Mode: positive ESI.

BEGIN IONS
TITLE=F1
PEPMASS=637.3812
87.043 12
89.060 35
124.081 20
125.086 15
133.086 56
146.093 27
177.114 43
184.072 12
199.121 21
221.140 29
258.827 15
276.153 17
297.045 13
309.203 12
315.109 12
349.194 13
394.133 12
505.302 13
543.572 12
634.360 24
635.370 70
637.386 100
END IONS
By mass alone: 133.086 C6H13O3+, 89.060 C4H9O2+, 87.043 C4H7O2+. tR 244 s.

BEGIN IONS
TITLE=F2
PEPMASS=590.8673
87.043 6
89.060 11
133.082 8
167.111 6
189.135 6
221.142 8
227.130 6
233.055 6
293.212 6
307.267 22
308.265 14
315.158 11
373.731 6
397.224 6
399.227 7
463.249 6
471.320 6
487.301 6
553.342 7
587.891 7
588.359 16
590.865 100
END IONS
By mass alone: 89.060 C4H9O2+, 87.043 C4H7O2+. tR 353 s.

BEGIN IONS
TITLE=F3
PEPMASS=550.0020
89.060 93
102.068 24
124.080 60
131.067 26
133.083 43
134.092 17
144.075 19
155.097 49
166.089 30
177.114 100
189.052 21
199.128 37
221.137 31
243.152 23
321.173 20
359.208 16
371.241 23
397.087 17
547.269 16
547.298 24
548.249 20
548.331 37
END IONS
By mass alone: 89.060 C4H9O2+. tR 225 s.

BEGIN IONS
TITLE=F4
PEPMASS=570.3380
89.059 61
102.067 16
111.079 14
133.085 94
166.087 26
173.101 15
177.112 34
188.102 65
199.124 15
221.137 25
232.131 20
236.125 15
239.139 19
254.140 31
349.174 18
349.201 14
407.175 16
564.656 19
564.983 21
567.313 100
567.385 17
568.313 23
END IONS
By mass alone: 89.059 C4H9O2+. tR 225 s.

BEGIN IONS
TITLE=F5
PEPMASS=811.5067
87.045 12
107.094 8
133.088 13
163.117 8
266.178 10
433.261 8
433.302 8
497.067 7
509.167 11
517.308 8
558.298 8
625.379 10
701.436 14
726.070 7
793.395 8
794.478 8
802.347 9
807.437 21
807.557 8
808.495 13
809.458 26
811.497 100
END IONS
Losses from the precursor: NH3 to 794.478. tR 330 s.

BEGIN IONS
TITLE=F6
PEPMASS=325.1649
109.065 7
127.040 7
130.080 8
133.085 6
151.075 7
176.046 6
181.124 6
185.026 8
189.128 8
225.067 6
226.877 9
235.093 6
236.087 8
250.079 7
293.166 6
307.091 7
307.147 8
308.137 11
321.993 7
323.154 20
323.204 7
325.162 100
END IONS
Losses from the precursor: NH3 to 308.137. By mass alone: 109.065 C7H9O+. tR 129 s.

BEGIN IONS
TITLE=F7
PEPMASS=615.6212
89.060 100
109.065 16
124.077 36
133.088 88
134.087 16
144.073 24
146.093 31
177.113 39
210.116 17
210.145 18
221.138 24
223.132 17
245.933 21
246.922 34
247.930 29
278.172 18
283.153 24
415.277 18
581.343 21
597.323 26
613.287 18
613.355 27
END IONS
By mass alone: 109.065 C7H9O+, 89.060 C4H9O2+. tR 243 s.
